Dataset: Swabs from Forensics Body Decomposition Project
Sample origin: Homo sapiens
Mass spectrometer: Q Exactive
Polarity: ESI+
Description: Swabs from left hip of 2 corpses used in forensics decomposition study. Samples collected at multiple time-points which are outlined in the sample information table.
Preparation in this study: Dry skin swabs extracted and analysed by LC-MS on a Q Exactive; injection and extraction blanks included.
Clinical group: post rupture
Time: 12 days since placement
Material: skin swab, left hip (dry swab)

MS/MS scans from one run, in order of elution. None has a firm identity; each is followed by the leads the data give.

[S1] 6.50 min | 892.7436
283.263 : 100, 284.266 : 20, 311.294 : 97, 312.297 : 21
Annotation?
[M+NH4]+ of C50H98O11; probably CCCCCCCCCCCCCCCCCC(=O)OCCOCCOCCOCCOCCOCCOCCOCCOC(=O)CCCCCCCCCCCCCCC or a near isomer. Class: Glycerolipids.
Peaks:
283.263 C18H35O2+
311.294 C20H39O2+
Structure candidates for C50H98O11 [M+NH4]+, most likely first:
75% CCCCCCCCCCCCCCCCCC(=O)OCCOCCOCCOCCOCCOCCOCCOCCOC(=O)CCCCCCCCCCCCCCC
25% none of these

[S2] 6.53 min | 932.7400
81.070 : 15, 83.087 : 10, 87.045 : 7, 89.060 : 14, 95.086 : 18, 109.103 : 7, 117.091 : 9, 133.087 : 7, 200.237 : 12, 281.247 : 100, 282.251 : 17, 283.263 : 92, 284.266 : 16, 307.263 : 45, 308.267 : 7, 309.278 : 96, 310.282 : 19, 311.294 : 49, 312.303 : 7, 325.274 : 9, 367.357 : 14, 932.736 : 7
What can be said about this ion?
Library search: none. No formula scored well. Small ions: 117.091 C6H13O2+, 95.086 C7H11+, 89.060 C4H9O2+, 81.070 C6H9+.

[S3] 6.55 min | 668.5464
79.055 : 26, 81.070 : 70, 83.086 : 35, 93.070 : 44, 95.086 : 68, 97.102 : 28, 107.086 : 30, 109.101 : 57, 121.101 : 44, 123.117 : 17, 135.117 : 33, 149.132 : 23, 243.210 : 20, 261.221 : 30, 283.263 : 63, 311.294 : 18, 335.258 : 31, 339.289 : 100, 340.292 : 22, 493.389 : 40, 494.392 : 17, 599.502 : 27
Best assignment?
Tentative composition C39H74NO7+.
Peaks:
79.055 C6H7+
81.070 C6H9+
83.086 C6H11+
93.070 C7H9+
95.086 C7H11+
97.102 C7H13+
107.086 C8H11+
109.101 C8H13+
123.117 C9H15+
135.117 C10H15+
149.132 C11H17+
243.210 C18H27+
261.221 C18H29O+
283.263 C18H35O2+
311.294 C20H39O2+
335.258 C21H35O3+
339.289 C21H39O3+
493.389 C30H53O5+

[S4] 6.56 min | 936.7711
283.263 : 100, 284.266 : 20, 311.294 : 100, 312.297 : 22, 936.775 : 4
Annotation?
[M+NH4]+ of C52H102O12; probably CCCCCCCCCCCCCCCCCC(=O)OCCOCCOCCOCCOCCOCCOCCOCCOCCOC(=O)CCCCCCCCCCCCCCC or a near isomer.
Peaks:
283.263 C18H35O2+
311.294 C20H39O2+
936.775 precursor
Structure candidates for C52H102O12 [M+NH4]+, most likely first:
75% CCCCCCCCCCCCCCCCCC(=O)OCCOCCOCCOCCOCCOCCOCCOCCOCCOC(=O)CCCCCCCCCCCCCCC
25% none of these

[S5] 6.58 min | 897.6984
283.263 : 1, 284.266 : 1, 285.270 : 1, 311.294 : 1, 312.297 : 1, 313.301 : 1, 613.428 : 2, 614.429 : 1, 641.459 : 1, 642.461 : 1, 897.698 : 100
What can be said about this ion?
Ion formula C50H98NaO11+; adduct and structure open. This ion alone may not settle the call.

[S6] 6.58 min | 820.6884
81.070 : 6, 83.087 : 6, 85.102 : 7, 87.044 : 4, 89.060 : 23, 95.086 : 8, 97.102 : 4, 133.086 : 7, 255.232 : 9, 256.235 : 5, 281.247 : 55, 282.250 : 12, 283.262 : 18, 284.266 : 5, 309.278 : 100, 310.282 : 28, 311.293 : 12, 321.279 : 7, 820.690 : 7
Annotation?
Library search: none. No formula scored well. Small ions: 95.086 C7H11+, 89.060 C4H9O2+, 85.102 C6H13+, 81.070 C6H9+.

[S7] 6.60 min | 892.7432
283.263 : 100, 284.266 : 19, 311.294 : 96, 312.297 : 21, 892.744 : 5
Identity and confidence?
[M+NH4]+ of C50H98O11; probably CCCCCCCCCCCCCCCCCC(=O)OCCOCCOCCOCCOCCOCCOCCOCCOC(=O)CCCCCCCCCCCCCCC or a near isomer. Class: Glycerolipids.
Peaks:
283.263 C18H35O2+
311.294 C20H39O2+
892.744 precursor
Structure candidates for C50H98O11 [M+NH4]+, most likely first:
75% CCCCCCCCCCCCCCCCCC(=O)OCCOCCOCCOCCOCCOCCOCCOCCOC(=O)CCCCCCCCCCCCCCC
25% none of these

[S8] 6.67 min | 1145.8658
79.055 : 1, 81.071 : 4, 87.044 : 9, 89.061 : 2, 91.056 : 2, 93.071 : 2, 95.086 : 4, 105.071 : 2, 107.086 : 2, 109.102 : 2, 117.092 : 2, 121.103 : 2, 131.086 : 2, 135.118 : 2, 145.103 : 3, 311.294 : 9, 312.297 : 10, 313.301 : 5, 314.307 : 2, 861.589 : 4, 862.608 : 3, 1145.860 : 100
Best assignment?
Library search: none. No formula scored well. Small ions: 131.086 C10H11+, 117.092 C6H13O2+, 109.102 C8H13+, 107.086 C8H11+, 95.086 C7H11+, 87.044 C4H7O2+.

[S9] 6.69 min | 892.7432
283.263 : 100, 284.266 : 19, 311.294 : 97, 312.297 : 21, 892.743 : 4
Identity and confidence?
[M+NH4]+ of C50H98O11; probably CCCCCCCCCCCCCCCCCC(=O)OCCOCCOCCOCCOCCOCCOCCOCCOC(=O)CCCCCCCCCCCCCCC or a near isomer. Class: Glycerolipids.
Peaks:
283.263 C18H35O2+
311.294 C20H39O2+
892.743 precursor
Structure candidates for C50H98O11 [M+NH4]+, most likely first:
75% CCCCCCCCCCCCCCCCCC(=O)OCCOCCOCCOCCOCCOCCOCCOCCOC(=O)CCCCCCCCCCCCCCC
25% none of these

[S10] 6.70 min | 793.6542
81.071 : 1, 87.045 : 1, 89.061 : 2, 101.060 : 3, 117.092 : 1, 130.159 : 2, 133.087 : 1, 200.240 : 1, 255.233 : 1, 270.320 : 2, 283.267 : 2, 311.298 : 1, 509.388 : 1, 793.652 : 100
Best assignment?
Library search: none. No formula scored well. Small ions: 130.159 C8H20N+, 117.092 C6H13O2+, 101.060 C5H9O2+.

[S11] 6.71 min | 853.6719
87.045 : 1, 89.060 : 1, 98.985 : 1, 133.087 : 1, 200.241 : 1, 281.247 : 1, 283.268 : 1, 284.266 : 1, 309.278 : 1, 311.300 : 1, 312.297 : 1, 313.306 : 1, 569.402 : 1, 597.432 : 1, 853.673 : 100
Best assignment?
Tentative composition C48H94NaO10+. This scan alone may not settle the call.

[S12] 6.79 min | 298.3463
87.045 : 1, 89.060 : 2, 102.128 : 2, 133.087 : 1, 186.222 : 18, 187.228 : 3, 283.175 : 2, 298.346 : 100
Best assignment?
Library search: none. Tentative formulas, best first: C20H44N+ (44% of fragment height). Assuming C20H44N+: fragment formulas: 186.222 C12H28N+, 102.128 C6H16N+.

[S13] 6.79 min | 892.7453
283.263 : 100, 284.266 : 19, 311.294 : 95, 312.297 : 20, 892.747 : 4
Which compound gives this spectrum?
[M+NH4]+ of C50H98O11; probably CCCCCCCCCCCCCCCCCC(=O)OCCOCCOCCOCCOCCOCCOCCOCCOC(=O)CCCCCCCCCCCCCCC or a near isomer.
Peaks:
283.263 C18H35O2+
311.294 C20H39O2+
892.747 precursor
Structure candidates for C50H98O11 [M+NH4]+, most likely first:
75% CCCCCCCCCCCCCCCCCC(=O)OCCOCCOCCOCCOCCOCCOCCOCCOC(=O)CCCCCCCCCCCCCCC
25% none of these

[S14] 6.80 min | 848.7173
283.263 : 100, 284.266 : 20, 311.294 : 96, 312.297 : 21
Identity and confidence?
[M+NH4]+ of C48H94O10; probably CCCCCCCCCCCCCCCCCC(=O)OCCOCCOCCOCCOCCOCCOCCOC(=O)CCCCCCCCCCCCCCC or a near isomer. Class: Glycerolipids.
Peaks:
283.263 C18H35O2+
311.294 C20H39O2+
Structure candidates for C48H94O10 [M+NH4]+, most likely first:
75% CCCCCCCCCCCCCCCCCC(=O)OCCOCCOCCOCCOCCOCCOCCOC(=O)CCCCCCCCCCCCCCC
25% none of these

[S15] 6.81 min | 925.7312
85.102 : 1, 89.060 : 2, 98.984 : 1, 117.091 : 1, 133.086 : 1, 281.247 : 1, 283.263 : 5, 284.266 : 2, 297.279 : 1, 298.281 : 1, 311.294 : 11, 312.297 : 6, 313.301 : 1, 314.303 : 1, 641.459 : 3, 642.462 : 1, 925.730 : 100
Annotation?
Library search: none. No formula scored well. Small ions: 117.091 C6H13O2+, 89.060 C4H9O2+, 85.102 C6H13+.

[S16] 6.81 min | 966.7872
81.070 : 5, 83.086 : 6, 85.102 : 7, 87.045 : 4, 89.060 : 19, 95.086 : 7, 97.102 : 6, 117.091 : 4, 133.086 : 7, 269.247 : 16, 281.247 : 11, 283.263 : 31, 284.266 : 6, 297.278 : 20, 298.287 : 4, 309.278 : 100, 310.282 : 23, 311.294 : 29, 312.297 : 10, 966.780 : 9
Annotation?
Tentative composition C57H109NO8P+.
Peaks:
81.070 C6H9+
83.086 C6H11+
85.102 C6H13+
95.086 C7H11+
97.102 C7H13+
117.091 C6H13O2+
269.247 C17H33O2+
281.247 C18H33O2+
283.263 C18H35O2+
297.278 C19H37O2+
309.278 C20H37O2+
311.294 C20H39O2+
966.780 precursor

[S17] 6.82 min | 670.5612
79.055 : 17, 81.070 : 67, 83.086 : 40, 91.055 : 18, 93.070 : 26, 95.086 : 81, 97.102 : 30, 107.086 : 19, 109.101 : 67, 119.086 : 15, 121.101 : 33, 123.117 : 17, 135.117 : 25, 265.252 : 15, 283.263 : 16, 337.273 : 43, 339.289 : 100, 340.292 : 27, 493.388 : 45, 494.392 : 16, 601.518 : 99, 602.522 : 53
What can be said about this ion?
Tentative composition C39H76NO7+.
Peaks:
79.055 C6H7+
81.070 C6H9+
83.086 C6H11+
91.055 C7H7+
93.070 C7H9+
95.086 C7H11+
97.102 C7H13+
107.086 C8H11+
109.101 C8H13+
119.086 C9H11+
123.117 C9H15+
135.117 C10H15+
265.252 C18H33O+
283.263 C18H35O2+
337.273 C21H37O3+
339.289 C21H39O3+

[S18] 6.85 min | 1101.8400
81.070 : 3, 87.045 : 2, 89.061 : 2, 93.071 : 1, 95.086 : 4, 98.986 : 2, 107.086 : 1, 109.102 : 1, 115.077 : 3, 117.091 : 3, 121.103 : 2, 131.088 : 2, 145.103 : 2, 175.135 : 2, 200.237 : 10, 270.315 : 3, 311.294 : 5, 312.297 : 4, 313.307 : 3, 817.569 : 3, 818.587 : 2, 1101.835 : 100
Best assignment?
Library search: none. No formula scored well. Small ions: 107.086 C8H11+, 95.086 C7H11+, 81.070 C6H9+.

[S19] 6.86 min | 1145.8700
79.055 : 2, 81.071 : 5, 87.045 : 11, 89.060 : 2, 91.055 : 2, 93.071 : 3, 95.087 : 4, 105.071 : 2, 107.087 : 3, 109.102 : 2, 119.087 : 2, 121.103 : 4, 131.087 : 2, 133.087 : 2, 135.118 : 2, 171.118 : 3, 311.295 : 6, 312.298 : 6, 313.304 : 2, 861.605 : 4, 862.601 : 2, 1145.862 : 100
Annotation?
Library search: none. No formula scored well. Small ions: 93.071 C7H9+, 89.060 C4H9O2+, 87.045 C4H7O2+.

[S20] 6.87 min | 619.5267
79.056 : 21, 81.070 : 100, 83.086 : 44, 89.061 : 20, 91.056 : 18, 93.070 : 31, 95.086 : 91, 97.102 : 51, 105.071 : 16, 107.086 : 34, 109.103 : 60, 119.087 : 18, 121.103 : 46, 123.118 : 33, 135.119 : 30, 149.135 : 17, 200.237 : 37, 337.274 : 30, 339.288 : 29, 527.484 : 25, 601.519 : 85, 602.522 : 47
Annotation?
C39H71O5+; most likely C39H70O5 as [M+H]+. No structure assigned.

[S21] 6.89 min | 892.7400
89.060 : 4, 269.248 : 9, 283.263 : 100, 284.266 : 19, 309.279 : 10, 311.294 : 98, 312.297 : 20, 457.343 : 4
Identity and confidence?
[M+NH4]+ of C50H98O11; probably CCCCCCCCCCCCCCCCCC(=O)OCCOCCOCCOCCOCCOCCOCCOCCOC(=O)CCCCCCCCCCCCCCC or a near isomer. Class: Glycerolipids.
Peaks:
269.248 C17H33O2+
283.263 C18H35O2+
309.279 C20H37O2+
311.294 C20H39O2+
Structure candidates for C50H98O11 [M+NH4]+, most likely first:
74% CCCCCCCCCCCCCCCCCC(=O)OCCOCCOCCOCCOCCOCCOCCOCCOC(=O)CCCCCCCCCCCCCCC
26% none of these

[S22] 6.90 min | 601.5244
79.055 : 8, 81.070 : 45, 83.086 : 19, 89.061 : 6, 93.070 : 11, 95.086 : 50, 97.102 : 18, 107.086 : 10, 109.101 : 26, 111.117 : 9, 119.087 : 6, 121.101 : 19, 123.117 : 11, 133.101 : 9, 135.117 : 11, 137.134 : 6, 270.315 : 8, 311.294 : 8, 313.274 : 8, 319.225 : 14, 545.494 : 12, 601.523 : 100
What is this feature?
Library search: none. No formula scored well. Small ions: 137.134 C10H17+, 135.117 C10H15+, 123.117 C9H15+, 119.087 C9H11+, 111.117 C8H15+, 109.101 C8H13+, 107.086 C8H11+, 97.102 C7H13+, 95.086 C7H11+, 93.070 C7H9+, 83.086 C6H11+, 81.070 C6H9+, 79.055 C6H7+.
